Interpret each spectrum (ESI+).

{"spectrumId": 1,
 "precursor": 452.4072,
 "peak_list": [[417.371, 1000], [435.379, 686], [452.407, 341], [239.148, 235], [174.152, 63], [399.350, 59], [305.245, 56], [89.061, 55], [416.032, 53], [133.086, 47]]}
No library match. Formula: undetermined. Precursor loses H2O + NH3 to 417.371. Fragments with one fitting formula: 89.061 C4H9O2+. RT = 244 s

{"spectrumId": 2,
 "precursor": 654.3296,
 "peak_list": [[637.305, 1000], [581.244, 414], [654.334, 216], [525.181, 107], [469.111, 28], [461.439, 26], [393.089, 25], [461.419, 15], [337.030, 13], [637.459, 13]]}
[M+NH4]+ of C33H50O8P2; best candidate, uncertain: CC(C)(C)c1ccc(OP2(=O)OCC3(CO2)COP(=O)(Oc2ccc(C(C)(C)C)cc2C(C)(C)C)OC3)c(C(C)(C)C)c1. Estimated probability 0.63. RT = 273 s.
Structure candidates for C33H50O8P2 [M+NH4]+, most likely first: CC(C)(C)c1ccc(OP2(=O)OCC3(CO2)COP(=O)(Oc2ccc(C(C)(C)C)cc2C(C)(C)C)OC3)c(C(C)(C)C)c1, p=63%; not listed, p=37%
Annotated peaks: 525.181 = C25H35O8P2+ (C8H19N lost); 581.244 = C29H43O8P2+ (C4H11N lost); 637.305 = C33H51O8P2+ (NH3 lost); 654.334 = C33H54NO8P2+ precursor

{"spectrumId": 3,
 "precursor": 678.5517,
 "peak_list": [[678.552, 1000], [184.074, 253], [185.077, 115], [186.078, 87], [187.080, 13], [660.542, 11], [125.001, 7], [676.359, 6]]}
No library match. Formula candidates: C36H77N3O6P+ (87% of fragment height). RT = 313 s

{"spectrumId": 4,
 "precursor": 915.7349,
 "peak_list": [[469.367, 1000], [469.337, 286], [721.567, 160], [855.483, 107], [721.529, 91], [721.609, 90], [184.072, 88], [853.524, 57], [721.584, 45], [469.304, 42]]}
Best ion formula, uncertain: C58H100NaO6+. This ion alone may not settle the call. Estimated probability 0.52. RT = 337 s.
Annotated peaks: 721.609 = C46H82NaO4+ (C12H18O2 lost)

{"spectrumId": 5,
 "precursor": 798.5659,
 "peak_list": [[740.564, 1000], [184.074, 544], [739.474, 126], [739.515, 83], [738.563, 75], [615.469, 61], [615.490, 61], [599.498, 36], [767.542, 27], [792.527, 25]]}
C44H81NO9P+; most likely C44H80NO9P as [M+H]+. No structure assigned. Estimated probability 0.75. RT = 368 s.
Annotated peaks: 184.074 = C5H15NO4P+; 615.490 = C39H68O3P+ (C5H13NO6 lost); 740.564 = C42H79NO7P+ (C2H2O2 lost)

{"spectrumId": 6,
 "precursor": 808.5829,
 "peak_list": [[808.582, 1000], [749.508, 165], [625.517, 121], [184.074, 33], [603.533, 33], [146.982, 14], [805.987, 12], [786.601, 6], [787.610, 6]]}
Best ion formula, uncertain: C44H84NNaO8P+. Likely class: Glycerophospholipids. Estimated probability 0.64. RT = 422 s.
Annotated peaks: 146.982 = C2H5NaO4P+; 749.508 = C41H75NaO8P+ (C3H9N lost); 808.582 = C44H84NNaO8P+ precursor

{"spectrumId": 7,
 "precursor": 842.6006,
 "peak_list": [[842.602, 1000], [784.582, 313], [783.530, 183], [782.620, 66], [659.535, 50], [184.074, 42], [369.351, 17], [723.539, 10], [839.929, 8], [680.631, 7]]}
Tentatively the lipid PC O-40:6 (C48H86NO7P, [M+Na]+). This ion alone may not settle the call. Estimated probability 0.69. RT = 430 s.
Annotated peaks: 783.530 = C45H77NaO7P+ (C3H9N lost); 842.602 = C48H86NNaO7P+ precursor

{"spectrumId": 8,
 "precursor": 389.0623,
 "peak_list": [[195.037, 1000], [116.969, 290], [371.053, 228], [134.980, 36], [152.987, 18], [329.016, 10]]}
The ion at 195.037 would be the monomer if this is a proton-bound dimer. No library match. Formula candidates: C15H15F2N2O6S+ (100% of fragment height). Precursor loses H2O to 371.053. RT = 450 s

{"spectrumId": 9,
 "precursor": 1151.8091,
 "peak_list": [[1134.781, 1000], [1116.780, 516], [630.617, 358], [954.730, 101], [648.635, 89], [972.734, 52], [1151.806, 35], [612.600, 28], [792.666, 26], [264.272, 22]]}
Ion formula C60H115N2O18+; adduct and structure open. RT = 452 s

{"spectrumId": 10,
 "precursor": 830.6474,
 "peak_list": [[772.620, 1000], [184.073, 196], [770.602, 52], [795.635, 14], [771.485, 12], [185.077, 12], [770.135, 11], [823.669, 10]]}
Tentatively the lipid HexCer 42:3;O2 (C48H89NO8, [M+Na]+). This ion alone may not settle the call. Estimated probability 0.52. RT = 459 s.
Annotated peaks: 184.073 = C10H11NNaO+

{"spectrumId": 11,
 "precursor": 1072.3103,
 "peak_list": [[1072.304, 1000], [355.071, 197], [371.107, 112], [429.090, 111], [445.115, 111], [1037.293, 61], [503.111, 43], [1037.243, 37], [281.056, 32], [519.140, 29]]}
Reads as siloxane background ion. Estimated probability 0.95. RT = 464 s

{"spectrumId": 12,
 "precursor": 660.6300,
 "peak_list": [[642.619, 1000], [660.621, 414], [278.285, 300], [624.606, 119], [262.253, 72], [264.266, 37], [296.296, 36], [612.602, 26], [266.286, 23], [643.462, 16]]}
Tentatively the lipid Cer 43:3;O2 (C43H81NO3, [M+H]+). Estimated probability 0.64. RT = 502 s.
Annotated peaks: 262.253 = C18H32N+; 278.285 = C19H36N+; 624.606 = C43H78NO+ (2 H2O lost); 642.619 = C43H80NO2+ (H2O lost)

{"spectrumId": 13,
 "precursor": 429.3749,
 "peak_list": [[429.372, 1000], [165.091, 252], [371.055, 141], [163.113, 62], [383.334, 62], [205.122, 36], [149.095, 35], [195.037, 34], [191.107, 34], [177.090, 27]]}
C29H49O2+; most likely C29H48O2 as [M+H]+. No structure assigned. A better scan would help confirm this. Estimated probability 0.75. RT = 537 s.
Structure candidates for C29H48O2 [M+H]+, most likely first: Cc1c(C)c2c(c(C)c1O)CCC(C)(C=CCC(C)CCCC(C)CCCC(C)C)O2, p=20%; C=C(C)C(CCC(C)CCCC(C)C)CCC1(C)CCc2c(C)c(O)c(C)c(C)c2O1, p=3%; not listed, p=77%
Annotated peaks: 163.113 = C11H15O+; 165.091 = C10H13O2+; 191.107 = C12H15O2+; 205.122 = C13H17O2+; 383.334 = C27H43O+ (C2H6O lost); 429.372 = C29H49O2+ precursor

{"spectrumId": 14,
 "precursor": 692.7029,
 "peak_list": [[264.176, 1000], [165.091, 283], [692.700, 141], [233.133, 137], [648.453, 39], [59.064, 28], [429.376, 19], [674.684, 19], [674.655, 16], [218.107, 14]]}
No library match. Formula candidates: C49H90N+ (47% of fragment height); C44H90N3O2+ (74% of fragment height). RT = 547 s

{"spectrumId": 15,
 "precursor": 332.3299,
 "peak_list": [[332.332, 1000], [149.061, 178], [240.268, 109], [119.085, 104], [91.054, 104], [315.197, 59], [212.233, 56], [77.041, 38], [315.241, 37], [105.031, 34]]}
Best ion formula, uncertain: C23H42N+. RT = 575 s

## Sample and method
Organism: Homo sapiens
Material: blood plasma
Treatment: electroconvulsive therapy
Method: QTOF positive mode
Time: about 3 weeks, before tenth ECT
Clinical group: treatment-resistant depression
Project: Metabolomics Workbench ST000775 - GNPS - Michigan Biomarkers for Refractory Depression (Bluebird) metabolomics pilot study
